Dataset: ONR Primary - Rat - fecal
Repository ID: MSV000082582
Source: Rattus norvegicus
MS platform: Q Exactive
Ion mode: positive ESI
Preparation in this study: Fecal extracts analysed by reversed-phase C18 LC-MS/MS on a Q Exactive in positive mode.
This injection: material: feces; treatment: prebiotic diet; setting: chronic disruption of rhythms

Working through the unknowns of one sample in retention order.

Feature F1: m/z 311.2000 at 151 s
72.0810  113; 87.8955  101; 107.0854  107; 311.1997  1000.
Ion formula probably C21H27O2+. This scan alone may not settle the call.

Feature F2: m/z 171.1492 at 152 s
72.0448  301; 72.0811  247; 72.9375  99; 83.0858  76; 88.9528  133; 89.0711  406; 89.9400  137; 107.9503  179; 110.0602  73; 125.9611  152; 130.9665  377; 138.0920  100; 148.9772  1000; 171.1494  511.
Ion formula probably C9H19N2O+. Some main peaks are unassigned, so the spectrum may be mixed.

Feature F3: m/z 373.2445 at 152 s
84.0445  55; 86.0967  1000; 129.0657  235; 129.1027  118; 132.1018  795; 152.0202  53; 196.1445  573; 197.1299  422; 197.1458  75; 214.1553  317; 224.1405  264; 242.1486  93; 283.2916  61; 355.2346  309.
[M+H]+ of C17H32N4O5; a weak lead is Gln-Leu-Ile, CCC(C)C(NC(=O)C(CC(C)C)NC(=O)C(N)CCC(N)=O)C(=O)O or something close to it. Confidence 0.52.
Peak assignments: m/z 355.2346 C17H31N4O4+ loss of H2O | m/z 214.1553 C10H20N3O2+ loss of C7H13NO3 | m/z 196.1445 C10H18N3O+ loss of C7H15NO4 | m/z 132.1018 C6H14NO2+ | m/z 129.1027 C6H13N2O+ | m/z 129.0657 C5H9N2O2+ | m/z 86.0967 C5H12N+ | m/z 84.0445 C4H6NO+
Structure candidates for C17H32N4O5 [M+H]+, most likely first: 13% Gln-Ile-Leu, CCC(C)C(NC(=O)C(N)CCC(N)=O)C(=O)NC(CC(C)C)C(=O)O | 12% Gln-Leu-Leu, CC(C)CC(NC(=O)C(CC(C)C)NC(=O)C(N)CCC(N)=O)C(=O)O | 8% Gln-Leu-Ile, CCC(C)C(NC(=O)C(CC(C)C)NC(=O)C(N)CCC(N)=O)C(=O)O | 6% Gln-Ile-Ile, CCC(C)C(NC(=O)C(NC(=O)C(N)CCC(N)=O)C(C)CC)C(=O)O | 61% other

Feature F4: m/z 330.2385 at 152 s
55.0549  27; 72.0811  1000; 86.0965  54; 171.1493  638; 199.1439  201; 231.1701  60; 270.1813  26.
Likely formula C16H31N3O4 ([M+H]+, ion C16H32N3O4+). Confidence 0.99.
Peak assignments: m/z 231.1701 C11H23N2O3+ loss of C5H9NO | m/z 199.1439 C10H19N2O2+ loss of C6H13NO2 | m/z 171.1493 C9H19N2O+ loss of C7H13NO3 | m/z 86.0965 C5H12N+ | m/z 72.0811 C4H10N+
Structure candidates for C16H31N3O4 [M+H]+, most likely first: 29% Val-Val-Leu, CC(C)CC(NC(=O)C(NC(=O)C(N)C(C)C)C(C)C)C(=O)O | 18% Val-Val-Ile, CCC(C)C(NC(=O)C(NC(=O)C(N)C(C)C)C(C)C)C(=O)O | 53% other

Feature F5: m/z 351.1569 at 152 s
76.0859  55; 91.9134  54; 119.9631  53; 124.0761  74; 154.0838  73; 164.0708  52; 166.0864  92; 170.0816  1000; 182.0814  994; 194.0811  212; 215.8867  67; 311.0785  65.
Fragments with one fitting formula: 170.0816 C8H12NO3+, 124.0761 C7H10NO+. No confident formula. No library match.

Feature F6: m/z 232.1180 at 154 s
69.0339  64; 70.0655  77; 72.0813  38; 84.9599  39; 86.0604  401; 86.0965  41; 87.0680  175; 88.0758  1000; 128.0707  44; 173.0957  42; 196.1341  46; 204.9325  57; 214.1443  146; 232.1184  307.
The ion is C10H18NO5+. This scan alone may not settle the call. Confidence 0.96.
Peak assignments: m/z 232.1184 C10H18NO5+ (precursor) | m/z 128.0707 C6H10NO2+ loss of C4H8O3 | m/z 88.0758 C4H10NO+ loss of C6H8O4 | m/z 86.0965 C5H12N+ loss of C5H6O5 | m/z 86.0604 C4H8NO+ loss of C6H10O4 | m/z 70.0655 C4H8N+ loss of C6H10O5 | m/z 69.0339 C4H5O+ loss of C6H13NO4

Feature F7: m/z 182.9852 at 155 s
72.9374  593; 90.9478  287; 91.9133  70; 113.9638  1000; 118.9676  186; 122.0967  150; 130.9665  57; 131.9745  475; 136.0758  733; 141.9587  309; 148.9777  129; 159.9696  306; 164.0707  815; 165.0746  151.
Reads as iron adduct ion (FeC5H7N2O2+). This scan alone may not settle the call. Confidence 0.92.

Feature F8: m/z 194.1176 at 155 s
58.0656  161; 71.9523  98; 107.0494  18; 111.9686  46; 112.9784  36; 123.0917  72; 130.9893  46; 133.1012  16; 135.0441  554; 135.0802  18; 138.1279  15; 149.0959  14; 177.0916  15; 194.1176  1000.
Likely formula C11H16NO2 ([M]+, ion C11H16NO2+). Confidence 0.79.
Peak assignments: m/z 194.1176 C11H16NO2+ (precursor) | m/z 135.0441 C8H7O2+ loss of C3H9N | m/z 58.0656 C3H8N+ loss of C8H8O2
Structure candidates for C11H16NO2 [M]+, most likely first: 48% (4-carboxyphenyl)methyl-trimethylazanium, C[N+](C)(C)Cc1ccc(C(=O)O)cc1 | 3% (3-carboxyphenyl)methyl-trimethylazanium, C[N+](C)(C)Cc1cccc(C(=O)O)c1 | 49% other

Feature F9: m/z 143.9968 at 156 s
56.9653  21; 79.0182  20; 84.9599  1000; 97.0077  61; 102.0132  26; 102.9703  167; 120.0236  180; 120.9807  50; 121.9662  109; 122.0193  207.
Likely inorganic or metal-containing ion. This scan alone may not settle the call. Confidence 0.78.

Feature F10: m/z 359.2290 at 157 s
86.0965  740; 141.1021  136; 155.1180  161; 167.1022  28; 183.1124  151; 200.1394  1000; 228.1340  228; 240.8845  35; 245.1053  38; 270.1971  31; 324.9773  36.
[M+H]+ of C16H30N4O5; a weak lead is Asn-Ile-Leu, CCC(C)C(NC(=O)C(N)CC(N)=O)C(=O)NC(CC(C)C)C(=O)O or something close to it. Confidence 0.52.
Peak assignments: m/z 228.1340 C10H18N3O3+ loss of C6H13NO2 | m/z 200.1394 C9H18N3O2+ loss of C7H13NO3 | m/z 183.1124 C9H15N2O2+ loss of C7H16N2O3 | m/z 155.1180 C8H15N2O+ | m/z 141.1021 C7H13N2O+ | m/z 86.0965 C5H12N+

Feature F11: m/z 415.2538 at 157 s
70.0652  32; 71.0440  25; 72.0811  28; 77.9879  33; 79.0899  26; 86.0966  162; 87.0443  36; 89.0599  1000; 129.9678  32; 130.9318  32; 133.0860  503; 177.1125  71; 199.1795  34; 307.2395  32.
Fragments with one fitting formula: 133.0860 C6H13O3+, 89.0599 C4H9O2+, 86.0966 C5H12N+. No confident formula. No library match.

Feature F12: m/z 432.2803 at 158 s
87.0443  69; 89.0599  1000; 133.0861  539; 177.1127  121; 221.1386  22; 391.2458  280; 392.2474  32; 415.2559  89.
Likely Nonaethylene glycol, OCCOCCOCCOCCOCCOCCOCCOCCOCCO (C18H38O10, [M+NH4]+). Confidence 0.86.
Peak assignments: m/z 415.2559 C18H39O10+ loss of NH3 | m/z 177.1127 C8H17O4+ | m/z 133.0861 C6H13O3+ | m/z 89.0599 C4H9O2+ | m/z 87.0443 C4H7O2+
Structure candidates for C18H38O10 [M+NH4]+, most likely first: 86% Nonaethylene glycol, OCCOCCOCCOCCOCCOCCOCCOCCOCCO | 14% other

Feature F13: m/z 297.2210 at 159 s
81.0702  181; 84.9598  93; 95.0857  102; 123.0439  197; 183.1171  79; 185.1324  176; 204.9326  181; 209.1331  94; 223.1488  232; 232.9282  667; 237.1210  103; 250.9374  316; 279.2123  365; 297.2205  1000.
Ion formula probably C21H29O+.

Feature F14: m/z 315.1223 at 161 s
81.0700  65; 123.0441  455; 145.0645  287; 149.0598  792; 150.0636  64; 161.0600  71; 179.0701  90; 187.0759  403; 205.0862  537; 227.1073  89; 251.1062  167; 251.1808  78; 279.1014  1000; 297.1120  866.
[M+H]+ of C18H18O5; a weak lead is 5-Hydroxyenterolactone, O=C1OCC(Cc2cccc(O)c2)C1Cc1cc(O)cc(O)c1 or something close to it. Confidence 0.50.
Peak assignments: m/z 297.1120 C18H17O4+ loss of H2O | m/z 279.1014 C18H15O3+ loss of 2 H2O | m/z 251.1062 C17H15O2+ loss of CH2O2 + H2O | m/z 227.1073 C15H15O2+ loss of C3H4O3 | m/z 205.0862 C12H13O3+ loss of C6H6O2 | m/z 187.0759 C12H11O2+ loss of C6H8O3 | m/z 179.0701 C10H11O3+ loss of C8H8O2 | m/z 161.0600 C10H9O2+ loss of C8H10O3 | m/z 149.0598 C9H9O2+ loss of C9H10O3 | m/z 145.0645 C10H9O+ loss of C8H10O4 | m/z 123.0441 C7H7O2+ loss of C11H12O3 | m/z 81.0700 C6H9+
Structure candidates for C18H18O5 [M+H]+, most likely first: 14% 4-Hydroxyenterolactone, O=C1OCC(Cc2cccc(O)c2)C1Cc1ccc(O)c(O)c1 | 11% 4'-Hydroxyenterolactone, O=C1OCC(Cc2ccc(O)c(O)c2)C1Cc1cccc(O)c1 | 5% 5-Hydroxyenterolactone, O=C1OCC(Cc2cccc(O)c2)C1Cc1cc(O)cc(O)c1 | 5% 2'-Hydroxyenterolactone, O=C1OCC(Cc2cccc(O)c2O)C1Cc1cccc(O)c1 | 4% 2-Hydroxyenterolactone, O=C1OCC(Cc2cccc(O)c2)C1Cc1cccc(O)c1O | 61% other

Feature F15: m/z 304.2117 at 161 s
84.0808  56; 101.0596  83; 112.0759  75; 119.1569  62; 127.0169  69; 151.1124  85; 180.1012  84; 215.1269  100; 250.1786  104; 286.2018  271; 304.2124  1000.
Ion formula probably C15H30NO5+. Confidence 0.71.
Peak assignments: m/z 304.2124 C15H30NO5+ (precursor) | m/z 286.2018 C15H28NO4+ loss of H2O | m/z 151.1124 C10H15O+ loss of C5H15NO4 | m/z 112.0759 C6H10NO+ loss of C9H20O4 | m/z 101.0596 C5H9O2+ | m/z 84.0808 C5H10N+
Structure candidates for C15H29NO5 [M+H]+, most likely first: 17% CCCCCCNC1C2OC(C)(O)C(C)(O)C(C)(O)C12O | 83% other

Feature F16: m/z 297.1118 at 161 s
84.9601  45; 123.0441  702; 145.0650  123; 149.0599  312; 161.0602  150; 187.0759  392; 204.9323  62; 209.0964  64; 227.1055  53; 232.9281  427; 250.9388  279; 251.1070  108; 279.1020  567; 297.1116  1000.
Likely formula C18H16O4 ([M+H]+, ion C18H17O4+). Confidence 0.72.
Peak assignments: m/z 297.1116 C18H17O4+ (precursor) | m/z 279.1020 C18H15O3+ loss of H2O | m/z 251.1070 C17H15O2+ loss of CH2O2 | m/z 209.0964 C15H13O+ loss of C3H4O3 | m/z 187.0759 C12H11O2+ loss of C6H6O2 | m/z 161.0602 C10H9O2+ loss of C8H8O2 | m/z 149.0599 C9H9O2+ loss of C9H8O2 | m/z 145.0650 C10H9O+ loss of C8H8O3 | m/z 123.0441 C7H7O2+ loss of C11H10O2

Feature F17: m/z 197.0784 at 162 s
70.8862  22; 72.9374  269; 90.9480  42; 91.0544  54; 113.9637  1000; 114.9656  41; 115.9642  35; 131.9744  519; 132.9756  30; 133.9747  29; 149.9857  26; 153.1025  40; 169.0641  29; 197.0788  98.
Likely inorganic or metal-containing ion. Confidence 0.80.

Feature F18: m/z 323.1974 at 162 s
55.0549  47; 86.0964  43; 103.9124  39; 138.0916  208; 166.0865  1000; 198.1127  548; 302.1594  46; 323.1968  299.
Fragments with one fitting formula: 138.0916 C8H12NO+. Candidate ion formulas, none certain: C17H27N2O4+ 0.33. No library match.

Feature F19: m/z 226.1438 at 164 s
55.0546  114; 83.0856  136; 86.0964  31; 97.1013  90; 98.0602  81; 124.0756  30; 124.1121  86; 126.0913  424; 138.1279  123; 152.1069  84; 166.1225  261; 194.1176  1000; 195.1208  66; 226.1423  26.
Likely formula C12H19NO3 ([M+H]+, ion C12H20NO3+). Confidence 0.88.
Peak assignments: m/z 226.1423 C12H20NO3+ (precursor) | m/z 194.1176 C11H16NO2+ loss of CH4O | m/z 166.1225 C10H16NO+ loss of C2H4O2 | m/z 152.1069 C9H14NO+ loss of C3H6O2 | m/z 138.1279 C9H16N+ loss of C3H4O3 | m/z 126.0913 C7H12NO+ loss of C5H8O2 | m/z 124.1121 C8H14N+ loss of C4H6O3 | m/z 98.0602 C5H8NO+ loss of C7H12O2 | m/z 97.1013 C7H13+ loss of C5H7NO3 | m/z 83.0856 C6H11+ loss of C6H9NO3 | m/z 55.0546 C4H7+ loss of C8H13NO3

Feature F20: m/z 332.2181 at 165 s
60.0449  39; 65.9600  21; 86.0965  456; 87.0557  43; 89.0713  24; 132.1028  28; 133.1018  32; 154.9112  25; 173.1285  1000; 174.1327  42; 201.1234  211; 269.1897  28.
[M+H]+ of C15H29N3O5; a weak lead is Ser-Ile-Leu, CCC(C)C(NC(=O)C(N)CO)C(=O)NC(CC(C)C)C(=O)O or something close to it. Class: Carboxylic acids and derivatives. Confidence 0.51.
Peak assignments: m/z 201.1234 C9H17N2O3+ loss of C6H13NO2 | m/z 173.1285 C8H17N2O2+ loss of C7H13NO3 | m/z 87.0557 C3H7N2O+ | m/z 86.0965 C5H12N+
Structure candidates for C15H29N3O5 [M+H]+, most likely first: 16% Ser-Ile-Ile, CCC(C)C(NC(=O)C(NC(=O)C(N)CO)C(C)CC)C(=O)O | 10% Ser-Ile-Leu, CCC(C)C(NC(=O)C(N)CO)C(=O)NC(CC(C)C)C(=O)O | 4% Ser-Leu-Leu, CC(C)CC(NC(=O)C(CC(C)C)NC(=O)C(N)CO)C(=O)O | 4% Ser-Leu-Ile, CCC(C)C(NC(=O)C(CC(C)C)NC(=O)C(N)CO)C(=O)O | 66% other

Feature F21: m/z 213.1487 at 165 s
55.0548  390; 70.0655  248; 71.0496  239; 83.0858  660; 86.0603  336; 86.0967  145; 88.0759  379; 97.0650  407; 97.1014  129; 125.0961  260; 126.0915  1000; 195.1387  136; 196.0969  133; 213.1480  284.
Losses from the precursor: H2O to 195.1387. Fragments with one fitting formula: 125.0961 C8H13O+, 97.1014 C7H13+, 97.0650 C6H9O+, 83.0858 C6H11+, 71.0496 C4H7O+, 55.0548 C4H7+. No confident formula. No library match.

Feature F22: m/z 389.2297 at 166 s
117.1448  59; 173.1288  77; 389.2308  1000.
The ion is C21H34NaO5+. Another ion of the same compound would help confirm this.

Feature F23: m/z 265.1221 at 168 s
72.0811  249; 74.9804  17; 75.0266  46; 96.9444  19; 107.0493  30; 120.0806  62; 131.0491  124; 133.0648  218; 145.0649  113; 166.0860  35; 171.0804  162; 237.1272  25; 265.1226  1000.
The ion at 133.0648 would be the monomer if this is a proton-bound dimer. Losses from the precursor: CO to 237.1272. Fragments with one fitting formula: 120.0806 C8H10N+, 107.0493 C7H7O+, 72.0811 C4H10N+. No confident formula. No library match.

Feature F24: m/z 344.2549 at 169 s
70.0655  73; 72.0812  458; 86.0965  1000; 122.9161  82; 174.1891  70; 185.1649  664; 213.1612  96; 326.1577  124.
[M+H]+ of C17H33N3O4; a weak lead is Val-Leu-Ile, CCC(C)C(NC(=O)C(CC(C)C)NC(=O)C(N)C(C)C)C(=O)O or something close to it. Confidence 0.51.
Peak assignments: m/z 185.1649 C10H21N2O+ loss of C7H13NO3 | m/z 86.0965 C5H12N+ | m/z 72.0812 C4H10N+ | m/z 70.0655 C4H8N+
Structure candidates for C17H33N3O4 [M+H]+, most likely first: 6% Val-Ile-Ile, CCC(C)C(NC(=O)C(NC(=O)C(N)C(C)C)C(C)CC)C(=O)O | 4% Val-Ile-Leu, CCC(C)C(NC(=O)C(N)C(C)C)C(=O)NC(CC(C)C)C(=O)O | 3% Val-Leu-Ile, CCC(C)C(NC(=O)C(CC(C)C)NC(=O)C(N)C(C)C)C(=O)O | 87% other

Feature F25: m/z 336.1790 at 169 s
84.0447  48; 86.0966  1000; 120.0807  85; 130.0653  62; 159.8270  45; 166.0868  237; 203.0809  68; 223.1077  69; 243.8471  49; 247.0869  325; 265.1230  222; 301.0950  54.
Fragments with one fitting formula: 166.0868 C9H12NO2+, 130.0653 C9H8N+, 120.0807 C8H10N+, 86.0966 C5H12N+. No confident formula. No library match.

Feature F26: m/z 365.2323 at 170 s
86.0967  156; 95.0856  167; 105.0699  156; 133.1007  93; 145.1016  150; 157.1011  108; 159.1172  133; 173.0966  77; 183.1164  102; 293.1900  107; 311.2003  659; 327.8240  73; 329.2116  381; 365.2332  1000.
Losses from the precursor: 2 H2O to 329.2116, 3 H2O to 311.2003. Fragments with one fitting formula: 159.1172 C12H15+, 157.1011 C12H13+, 145.1016 C11H13+, 133.1007 C10H13+, 105.0699 C8H9+, 95.0856 C7H11+, 86.0967 C5H12N+. No confident formula. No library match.

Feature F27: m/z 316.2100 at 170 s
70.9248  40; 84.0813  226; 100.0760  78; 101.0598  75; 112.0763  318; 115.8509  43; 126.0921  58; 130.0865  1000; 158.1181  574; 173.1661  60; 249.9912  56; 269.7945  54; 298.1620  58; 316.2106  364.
Ion formula probably C16H30NO5+. Confidence 0.82.
Peak assignments: m/z 316.2106 C16H30NO5+ (precursor) | m/z 158.1181 C8H16NO2+ loss of C8H14O3 | m/z 130.0865 C6H12NO2+ loss of C10H18O3 | m/z 126.0921 C7H12NO+ loss of C9H18O4 | m/z 112.0763 C6H10NO+ | m/z 101.0598 C5H9O2+ | m/z 100.0760 C5H10NO+ | m/z 84.0813 C5H10N+

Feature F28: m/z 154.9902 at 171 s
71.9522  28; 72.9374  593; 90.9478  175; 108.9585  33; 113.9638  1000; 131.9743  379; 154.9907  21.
Likely inorganic or metal-containing ion. Confidence 0.80.

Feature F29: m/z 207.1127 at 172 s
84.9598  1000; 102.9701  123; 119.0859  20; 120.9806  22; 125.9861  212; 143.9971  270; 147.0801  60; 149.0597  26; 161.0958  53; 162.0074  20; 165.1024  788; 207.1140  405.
Reads as calcium adduct ion (CaC5H19N4O2+). Confidence 0.59.
